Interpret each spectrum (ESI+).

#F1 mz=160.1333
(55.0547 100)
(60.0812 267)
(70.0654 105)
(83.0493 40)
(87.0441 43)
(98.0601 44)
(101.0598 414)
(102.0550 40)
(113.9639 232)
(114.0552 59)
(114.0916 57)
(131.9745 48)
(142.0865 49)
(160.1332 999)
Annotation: Composition C8H18NO2+; not identified further. This scan alone may not settle the call. Estimated probability 0.97. Eluted at 19 s.
Annotated peaks: 55.0547 C4H7+; 60.0812 C3H10N+; 70.0654 C4H8N+; 83.0493 C5H7O+; 87.0441 C4H7O2+; 98.0601 C5H8NO+; 101.0598 C5H9O2+; 102.0550 C4H8NO2+; 114.0916 C6H12NO+; 160.1332 C8H18NO2+ (precursor)

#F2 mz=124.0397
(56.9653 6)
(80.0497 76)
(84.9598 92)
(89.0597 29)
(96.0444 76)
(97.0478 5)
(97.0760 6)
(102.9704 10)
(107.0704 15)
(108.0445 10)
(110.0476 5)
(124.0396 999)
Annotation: Composition C6H6NO2+; not identified further. Possibly formed in the source. Eluted at 20 s.

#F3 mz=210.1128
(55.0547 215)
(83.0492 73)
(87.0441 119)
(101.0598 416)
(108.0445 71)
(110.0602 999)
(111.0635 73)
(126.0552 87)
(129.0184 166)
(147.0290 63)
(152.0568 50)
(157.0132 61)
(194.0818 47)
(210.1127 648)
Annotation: Likely formula C11H15NO3 ([M+H]+, ion C11H16NO3+). Estimated probability 0.79. Eluted at 20 s.
Annotated peaks: 55.0547 C4H7+; 83.0492 C5H7O+; 87.0441 C4H7O2+; 101.0598 C5H9O2+; 108.0445 C6H6NO+; 110.0602 C6H8NO+; 126.0552 C6H8NO2+; 194.0818 C10H12NO3+; 210.1127 C11H16NO3+ (precursor)

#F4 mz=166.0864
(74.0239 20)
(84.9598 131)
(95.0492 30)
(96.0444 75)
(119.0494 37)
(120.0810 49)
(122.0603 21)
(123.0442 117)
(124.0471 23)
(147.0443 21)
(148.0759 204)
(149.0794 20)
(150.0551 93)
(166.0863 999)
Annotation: Likely formula C9H11NO2 ([M+H]+, ion C9H12NO2+). Estimated probability 0.73. Eluted at 20 s.
Annotated peaks: 74.0239 C2H4NO2+; 95.0492 C6H7O+; 96.0444 C5H6NO+; 119.0494 C8H7O+; 120.0810 C8H10N+; 122.0603 C7H8NO+; 123.0442 C7H7O2+; 148.0759 C9H10NO+; 150.0551 C8H8NO2+; 166.0863 C9H12NO2+ (precursor)

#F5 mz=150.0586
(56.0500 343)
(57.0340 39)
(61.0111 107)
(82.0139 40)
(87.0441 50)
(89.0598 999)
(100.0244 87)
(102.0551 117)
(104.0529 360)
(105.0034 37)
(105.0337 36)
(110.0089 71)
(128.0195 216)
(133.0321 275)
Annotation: [M+H]+ of C5H11NO2S; best candidate, uncertain: Methionine, CSCCC(N)C(=O)O. Estimated probability 0.55. Eluted at 22 s.
Annotated peaks: 56.0500 C3H6N+; 61.0111 C2H5S+; 87.0441 C4H7O2+; 89.0598 C4H9O2+; 102.0551 C4H8NO2+; 104.0529 C4H10NS+; 133.0321 C5H9O2S+
Possible structures for C5H11NO2S [M+H]+ (probability): Methionine, CSCCC(N)C(=O)O 0.55; something else 0.45

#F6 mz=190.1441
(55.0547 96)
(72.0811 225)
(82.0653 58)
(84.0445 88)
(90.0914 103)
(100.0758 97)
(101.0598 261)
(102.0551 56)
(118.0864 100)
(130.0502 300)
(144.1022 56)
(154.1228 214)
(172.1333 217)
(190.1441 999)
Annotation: Likely formula C9H19NO3 ([M+H]+, ion C9H20NO3+). Estimated probability 0.87. Eluted at 22 s.
Annotated peaks: 55.0547 C4H7+; 72.0811 C4H10N+; 82.0653 C5H8N+; 84.0445 C4H6NO+; 90.0914 C4H12NO+; 100.0758 C5H10NO+; 101.0598 C5H9O2+; 102.0551 C4H8NO2+; 118.0864 C5H12NO2+; 144.1022 C7H14NO2+; 154.1228 C9H16NO+; 172.1333 C9H18NO2+; 190.1441 C9H20NO3+ (precursor)

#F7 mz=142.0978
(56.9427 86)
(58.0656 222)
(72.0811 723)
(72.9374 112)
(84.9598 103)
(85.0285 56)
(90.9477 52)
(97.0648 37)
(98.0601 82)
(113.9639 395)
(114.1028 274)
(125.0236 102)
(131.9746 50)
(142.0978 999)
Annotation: Ion formula probably C6H12N3O+. This scan alone may not settle the call. Estimated probability 0.62. Eluted at 22 s.
Annotated peaks: 58.0656 C3H8N+; 72.0811 C4H10N+; 98.0601 C5H8NO+; 114.1028 C5H12N3+; 142.0978 C6H12N3O+ (precursor)
Possible structures for C6H11N3O [M+H]+ (probability): 2-imino-1,5,5-trimethylimidazolidin-4-one, CN1C(=N)NC(=O)C1(C)C 0.17; something else 0.83

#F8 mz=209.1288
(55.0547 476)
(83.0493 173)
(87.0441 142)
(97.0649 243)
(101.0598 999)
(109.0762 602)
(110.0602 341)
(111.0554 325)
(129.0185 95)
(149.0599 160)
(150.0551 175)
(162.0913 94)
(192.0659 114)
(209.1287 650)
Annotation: Ion formula probably C11H17N2O2+. Estimated probability 0.81. Eluted at 24 s.
Annotated peaks: 55.0547 C4H7+; 83.0493 C5H7O+; 87.0441 C4H7O2+; 97.0649 C6H9O+; 101.0598 C5H9O2+; 109.0762 C6H9N2+; 110.0602 C6H8NO+; 111.0554 C5H7N2O+; 149.0599 C9H9O2+; 150.0551 C8H8NO2+; 162.0913 C10H12NO+; 209.1287 C11H17N2O2+ (precursor)

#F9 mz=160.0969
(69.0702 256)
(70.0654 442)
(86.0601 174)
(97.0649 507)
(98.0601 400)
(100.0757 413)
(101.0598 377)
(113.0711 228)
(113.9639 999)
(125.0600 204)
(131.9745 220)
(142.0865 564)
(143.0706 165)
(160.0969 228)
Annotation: Likely formula C7H13NO3 ([M+H]+, ion C7H14NO3+). Estimated probability 0.79. Eluted at 25 s.
Annotated peaks: 69.0702 C5H9+; 70.0654 C4H8N+; 86.0601 C4H8NO+; 97.0649 C6H9O+; 98.0601 C5H8NO+; 100.0757 C5H10NO+; 101.0598 C5H9O2+; 125.0600 C7H9O2+; 142.0865 C7H12NO2+; 143.0706 C7H11O3+; 160.0969 C7H14NO3+ (precursor)

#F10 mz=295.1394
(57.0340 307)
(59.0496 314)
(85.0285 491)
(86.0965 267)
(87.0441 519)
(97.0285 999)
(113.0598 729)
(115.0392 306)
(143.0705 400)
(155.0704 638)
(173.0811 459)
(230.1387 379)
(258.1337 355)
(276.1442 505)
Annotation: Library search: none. No confident formula. Low-mass fragments fit 173.0811 C8H13O4+, 143.0705 C7H11O3+, 115.0392 C5H7O3+, 113.0598 C6H9O2+, 87.0441 C4H7O2+, 86.0965 C5H12N+, 85.0285 C4H5O2+, 59.0496 C3H7O+, 57.0340 C3H5O+. Often a marker: 86.0965 (leucine or isoleucine immonium); isomers are possible. Eluted at 25 s.

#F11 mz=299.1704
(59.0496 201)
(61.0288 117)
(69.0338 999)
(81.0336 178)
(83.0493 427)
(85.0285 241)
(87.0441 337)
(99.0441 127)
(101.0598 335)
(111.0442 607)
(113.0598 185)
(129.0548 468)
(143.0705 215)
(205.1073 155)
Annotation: Ion formula probably C12H27O8+. Estimated probability 0.78. Eluted at 26 s.
Annotated peaks: 59.0496 C3H7O+; 61.0288 C2H5O2+; 69.0338 C4H5O+; 81.0336 C5H5O+; 83.0493 C5H7O+; 85.0285 C4H5O2+; 87.0441 C4H7O2+; 99.0441 C5H7O2+; 101.0598 C5H9O2+; 111.0442 C6H7O2+; 113.0598 C6H9O2+; 129.0548 C6H9O3+; 143.0705 C7H11O3+; 205.1073 C9H17O5+

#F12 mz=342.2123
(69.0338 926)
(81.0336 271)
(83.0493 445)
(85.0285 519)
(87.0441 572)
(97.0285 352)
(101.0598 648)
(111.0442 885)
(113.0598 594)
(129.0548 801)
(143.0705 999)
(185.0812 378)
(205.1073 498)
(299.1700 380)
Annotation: Ion formula probably C14H32NO8+. The call may need more than this one scan. Estimated probability 0.57. Eluted at 26 s.
Annotated peaks: 69.0338 C4H5O+; 81.0336 C5H5O+; 83.0493 C5H7O+; 85.0285 C4H5O2+; 87.0441 C4H7O2+; 97.0285 C5H5O2+; 101.0598 C5H9O2+; 111.0442 C6H7O2+; 113.0598 C6H9O2+; 129.0548 C6H9O3+; 143.0705 C7H11O3+; 185.0812 C9H13O4+; 299.1700 C12H27O8+

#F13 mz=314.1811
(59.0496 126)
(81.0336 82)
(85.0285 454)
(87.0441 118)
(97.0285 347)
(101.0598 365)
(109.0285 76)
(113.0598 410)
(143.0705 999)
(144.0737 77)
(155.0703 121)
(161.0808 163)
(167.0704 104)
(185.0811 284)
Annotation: Likely formula C12H24O8 ([M+NH4]+, ion C12H28NO8+). Estimated probability 0.81. Eluted at 27 s.
Annotated peaks: 59.0496 C3H7O+; 81.0336 C5H5O+; 85.0285 C4H5O2+; 87.0441 C4H7O2+; 97.0285 C5H5O2+; 101.0598 C5H9O2+; 109.0285 C6H5O2+; 113.0598 C6H9O2+; 143.0705 C7H11O3+; 155.0703 C8H11O3+; 161.0808 C7H13O4+; 167.0704 C9H11O3+; 185.0811 C9H13O4+

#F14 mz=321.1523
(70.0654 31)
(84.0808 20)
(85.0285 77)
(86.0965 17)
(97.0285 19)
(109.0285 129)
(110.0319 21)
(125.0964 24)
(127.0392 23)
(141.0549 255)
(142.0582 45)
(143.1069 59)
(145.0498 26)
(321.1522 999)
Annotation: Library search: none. No confident formula. Low-mass fragments fit 143.1069 C8H15O2+, 141.0549 C7H9O3+, 127.0392 C6H7O3+, 125.0964 C8H13O+, 109.0285 C6H5O2+, 97.0285 C5H5O2+, 86.0965 C5H12N+, 85.0285 C4H5O2+, 84.0808 C5H10N+, 70.0654 C4H8N+. Eluted at 27 s.

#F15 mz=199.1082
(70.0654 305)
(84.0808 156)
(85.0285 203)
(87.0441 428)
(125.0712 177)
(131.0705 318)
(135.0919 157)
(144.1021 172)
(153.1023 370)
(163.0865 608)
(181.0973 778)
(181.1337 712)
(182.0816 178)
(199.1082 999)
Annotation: Likely formula C9H14N2O3 ([M+H]+, ion C9H15N2O3+). Estimated probability 0.86. Eluted at 27 s.
Annotated peaks: 70.0654 C4H8N+; 84.0808 C5H10N+; 85.0285 C4H5O2+; 87.0441 C4H7O2+; 125.0712 C6H9N2O+; 131.0705 C6H11O3+; 135.0919 C8H11N2+; 144.1021 C7H14NO2+; 153.1023 C8H13N2O+; 163.0865 C9H11N2O+; 181.0973 C9H13N2O2+; 182.0816 C9H12NO3+; 199.1082 C9H15N2O3+ (precursor)
Possible structures for C9H14N2O3 [M+H]+ (probability): 2-Methyl-3-(2',3',4'-trihydroxybutyl)pyrazine, Cc1nccnc1CC(O)C(O)CO 0.08; 4-(6-methylpyrazin-2-yl)butane-1,2,3-triol, Cc1cncc(CC(O)C(O)CO)n1 0.04; something else 0.88

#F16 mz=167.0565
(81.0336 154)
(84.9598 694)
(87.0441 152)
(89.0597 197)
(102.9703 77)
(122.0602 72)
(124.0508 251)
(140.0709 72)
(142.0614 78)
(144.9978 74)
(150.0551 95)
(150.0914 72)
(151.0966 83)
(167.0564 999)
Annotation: Composition C6H7N4O2+; not identified further. This scan alone may not settle the call. Eluted at 27 s.

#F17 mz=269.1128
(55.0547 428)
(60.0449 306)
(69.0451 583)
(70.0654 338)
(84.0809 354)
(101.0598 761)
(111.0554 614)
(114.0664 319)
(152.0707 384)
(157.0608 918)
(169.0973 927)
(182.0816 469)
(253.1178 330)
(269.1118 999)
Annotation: [M+H]+ of C12H16N2O5; probably Ser-Tyr, NC(CO)C(=O)NC(Cc1ccc(O)cc1)C(=O)O or a near isomer. Likely class: Carboxylic acids and derivatives. Estimated probability 0.74. Eluted at 28 s.
Annotated peaks: 55.0547 C4H7+; 60.0449 C2H6NO+; 69.0451 C3H5N2+; 70.0654 C4H8N+; 84.0809 C5H10N+; 101.0598 C5H9O2+; 111.0554 C5H7N2O+; 152.0707 C8H10NO2+; 157.0608 C6H9N2O3+; 169.0973 C8H13N2O2+; 182.0816 C9H12NO3+; 269.1118 C12H17N2O5+ (precursor)
Possible structures for C12H16N2O5 [M+H]+ (probability): Ser-Tyr, NC(CO)C(=O)NC(Cc1ccc(O)cc1)C(=O)O 0.10; something else 0.90

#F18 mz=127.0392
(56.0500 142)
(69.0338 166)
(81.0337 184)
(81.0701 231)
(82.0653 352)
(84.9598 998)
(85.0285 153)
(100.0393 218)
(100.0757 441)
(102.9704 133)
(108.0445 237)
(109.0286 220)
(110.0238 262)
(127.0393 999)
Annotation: Ion formula probably C6H7O3+. This scan alone may not settle the call. Some main peaks are unassigned, so the spectrum may be mixed. Eluted at 28 s.

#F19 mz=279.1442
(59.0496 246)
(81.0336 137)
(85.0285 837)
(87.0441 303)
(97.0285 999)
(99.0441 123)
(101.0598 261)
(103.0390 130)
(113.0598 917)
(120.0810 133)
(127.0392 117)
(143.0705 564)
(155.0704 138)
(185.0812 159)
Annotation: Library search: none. Tentative formulas, best first: C12H23O7+ (score 0.82, explains 92%). If right, neutral C12H22O7, [M+H]+. If C12H23O7+: fragments: 185.0812 C9H13O4+, 143.0705 C7H11O3+, 127.0392 C6H7O3+, 113.0598 C6H9O2+, 103.0390 C4H7O3+, 101.0598 C5H9O2+, 99.0441 C5H7O2+, 97.0285 C5H5O2+, 87.0441 C4H7O2+, 85.0285 C4H5O2+, 81.0336 C5H5O+, 59.0496 C3H7O+. Eluted at 29 s.

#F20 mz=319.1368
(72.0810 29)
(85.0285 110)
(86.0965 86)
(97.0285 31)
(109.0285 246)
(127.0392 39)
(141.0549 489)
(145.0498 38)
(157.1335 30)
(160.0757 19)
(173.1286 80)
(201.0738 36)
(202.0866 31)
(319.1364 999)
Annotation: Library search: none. No confident formula. Low-mass fragments fit 173.1286 C8H17N2O2+, 157.1335 C8H17N2O+, 141.0549 C7H9O3+, 127.0392 C6H7O3+, 109.0285 C6H5O2+, 97.0285 C5H5O2+, 86.0965 C5H12N+, 85.0285 C4H5O2+, 72.0810 C4H10N+. Often a marker: 86.0965 (leucine or isoleucine immonium); isomers are possible. Eluted at 29 s.

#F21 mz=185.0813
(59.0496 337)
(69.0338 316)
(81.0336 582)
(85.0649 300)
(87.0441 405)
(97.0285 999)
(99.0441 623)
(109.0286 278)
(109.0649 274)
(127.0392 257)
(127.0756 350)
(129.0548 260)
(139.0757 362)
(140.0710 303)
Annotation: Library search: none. No confident formula. Losses from the precursor: CH2O2 to 139.0757. Low-mass fragments fit 140.0710 C7H10NO2+, 139.0757 C8H11O2+, 129.0548 C6H9O3+, 127.0756 C7H11O2+, 127.0392 C6H7O3+, 109.0649 C7H9O+, 109.0286 C6H5O2+, 99.0441 C5H7O2+, 97.0285 C5H5O2+, 87.0441 C4H7O2+, 85.0649 C5H9O+, 81.0336 C5H5O+, 69.0338 C4H5O+, 59.0496 C3H7O+. Eluted at 29 s.

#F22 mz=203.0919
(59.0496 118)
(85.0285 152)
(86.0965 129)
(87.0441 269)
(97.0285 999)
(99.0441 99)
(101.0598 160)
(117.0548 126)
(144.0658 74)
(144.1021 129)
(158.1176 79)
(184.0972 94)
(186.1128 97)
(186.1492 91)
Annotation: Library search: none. No confident formula. Low-mass fragments fit 144.0658 C6H10NO3+, 117.0548 C5H9O3+, 101.0598 C5H9O2+, 99.0441 C5H7O2+, 97.0285 C5H5O2+, 87.0441 C4H7O2+, 85.0285 C4H5O2+, 59.0496 C3H7O+. Eluted at 30 s.

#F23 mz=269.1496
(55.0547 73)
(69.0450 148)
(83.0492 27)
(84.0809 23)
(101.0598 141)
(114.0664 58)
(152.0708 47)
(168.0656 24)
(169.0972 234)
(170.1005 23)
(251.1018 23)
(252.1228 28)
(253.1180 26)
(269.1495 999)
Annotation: Likely formula C13H20N2O4 ([M+H]+, ion C13H21N2O4+). This scan alone may not settle the call. Estimated probability 0.74. Eluted at 30 s.
Annotated peaks: 55.0547 C4H7+; 69.0450 C3H5N2+; 83.0492 C5H7O+; 84.0809 C5H10N+; 101.0598 C5H9O2+; 152.0708 C8H10NO2+; 168.0656 C8H10NO3+; 169.0972 C8H13N2O2+; 252.1228 C13H18NO4+; 253.1180 C12H17N2O4+; 269.1495 C13H21N2O4+ (precursor)

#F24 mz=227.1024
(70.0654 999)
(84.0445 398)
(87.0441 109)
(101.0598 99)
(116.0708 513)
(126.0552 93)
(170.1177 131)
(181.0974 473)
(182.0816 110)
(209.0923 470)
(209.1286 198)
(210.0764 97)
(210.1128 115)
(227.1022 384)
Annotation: [M+H]+ of C10H14N2O4; probably Cyclo(Pro-Glu), O=C(O)CCC1NC(=O)C2CCCN2C1=O or a near isomer. Likely class: Carboxylic acids and derivatives. Estimated probability 0.73. Eluted at 31 s.
Annotated peaks: 70.0654 C4H8N+; 84.0445 C4H6NO+; 87.0441 C4H7O2+; 101.0598 C5H9O2+; 116.0708 C5H10NO2+; 126.0552 C6H8NO2+; 181.0974 C9H13N2O2+; 182.0816 C9H12NO3+; 209.0923 C10H13N2O3+; 210.0764 C10H12NO4+; 227.1022 C10H15N2O4+ (precursor)
Possible structures for C10H14N2O4 [M+H]+ (probability): Cyclo(Pro-Glu), O=C(O)CCC1NC(=O)C2CCCN2C1=O 0.73; something else 0.27

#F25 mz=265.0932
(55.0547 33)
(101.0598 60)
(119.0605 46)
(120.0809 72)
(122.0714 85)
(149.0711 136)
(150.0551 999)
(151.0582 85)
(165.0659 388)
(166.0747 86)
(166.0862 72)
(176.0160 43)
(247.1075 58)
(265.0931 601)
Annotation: Ion formula probably C11H13N4O4+. Estimated probability 0.63. Eluted at 31 s.
Annotated peaks: 101.0598 C5H9O2+; 119.0605 C7H7N2+; 120.0809 C8H10N+; 122.0714 C6H8N3+; 149.0711 C8H9N2O+; 150.0551 C8H8NO2+; 165.0659 C8H9N2O2+; 166.0862 C9H12NO2+; 265.0931 C11H13N4O4+ (precursor)

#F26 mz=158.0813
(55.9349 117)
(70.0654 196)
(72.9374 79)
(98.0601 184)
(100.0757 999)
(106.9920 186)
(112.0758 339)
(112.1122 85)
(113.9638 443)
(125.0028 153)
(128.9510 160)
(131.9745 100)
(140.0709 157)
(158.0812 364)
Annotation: Likely formula C7H11NO3 ([M+H]+, ion C7H12NO3+). Estimated probability 0.78. Eluted at 32 s.
Annotated peaks: 70.0654 C4H8N+; 98.0601 C5H8NO+; 100.0757 C5H10NO+; 112.0758 C6H10NO+; 140.0709 C7H10NO2+; 158.0812 C7H12NO3+ (precursor)
Possible structures for C7H11NO3 [M+H]+ (probability): N-acetylproline, CC(=O)N1CCCC1C(=O)O 0.14; something else 0.86

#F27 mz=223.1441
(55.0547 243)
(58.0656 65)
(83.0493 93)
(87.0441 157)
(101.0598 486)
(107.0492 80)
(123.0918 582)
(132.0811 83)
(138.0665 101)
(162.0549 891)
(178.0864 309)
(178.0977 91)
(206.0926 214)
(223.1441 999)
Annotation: Ion formula probably C12H19N2O2+. Estimated probability 0.77. Eluted at 32 s.
Annotated peaks: 55.0547 C4H7+; 58.0656 C3H8N+; 83.0493 C5H7O+; 87.0441 C4H7O2+; 101.0598 C5H9O2+; 107.0492 C7H7O+; 123.0918 C7H11N2+; 132.0811 C9H10N+; 178.0864 C10H12NO2+; 223.1441 C12H19N2O2+ (precursor)

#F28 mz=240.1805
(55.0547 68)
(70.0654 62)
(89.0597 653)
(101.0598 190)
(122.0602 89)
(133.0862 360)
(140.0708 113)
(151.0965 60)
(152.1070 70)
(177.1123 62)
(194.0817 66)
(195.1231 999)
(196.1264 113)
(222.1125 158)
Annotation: Ion formula probably C10H26NO5+. Estimated probability 0.60. Eluted at 33 s.
Annotated peaks: 55.0547 C4H7+; 89.0597 C4H9O2+; 101.0598 C5H9O2+; 151.0965 C6H15O4+; 152.1070 C9H14NO+; 177.1123 C8H17O4+; 195.1231 C8H19O5+
Possible structures for C10H22O5 [M+NH4]+ (probability): 3,6,9,12-Tetraoxatetradecan-1-ol, CCOCCOCCOCCOCCO 0.11; something else 0.89

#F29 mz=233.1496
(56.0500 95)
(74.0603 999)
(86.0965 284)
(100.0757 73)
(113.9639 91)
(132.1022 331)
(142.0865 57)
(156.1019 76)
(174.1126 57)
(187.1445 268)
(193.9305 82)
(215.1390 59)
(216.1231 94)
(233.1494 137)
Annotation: Likely formula C10H20N2O4 ([M+H]+, ion C10H21N2O4+). Likely class: Carboxylic acids and derivatives. Estimated probability 0.94. Eluted at 33 s.
Annotated peaks: 56.0500 C3H6N+; 74.0603 C3H8NO+; 86.0965 C5H12N+; 100.0757 C5H10NO+; 132.1022 C6H14NO2+; 142.0865 C7H12NO2+; 156.1019 C8H14NO2+; 174.1126 C8H16NO3+; 187.1445 C9H19N2O2+; 215.1390 C10H19N2O3+; 216.1231 C10H18NO4+; 233.1494 C10H21N2O4+ (precursor)
Possible structures for C10H20N2O4 [M+H]+ (probability): Threonylleucine, CC(C)CC(NC(=O)C(N)C(C)O)C(=O)O 0.30; Thr-Ile, CCC(C)C(NC(=O)C(N)C(C)O)C(=O)O 0.10; something else 0.60

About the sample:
Organism or sample type: Homo sapiens
Instrument: Q Exactive
Study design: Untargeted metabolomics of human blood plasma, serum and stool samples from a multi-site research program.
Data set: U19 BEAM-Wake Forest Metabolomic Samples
Tags: Serum, Plasma, Fecal
Repository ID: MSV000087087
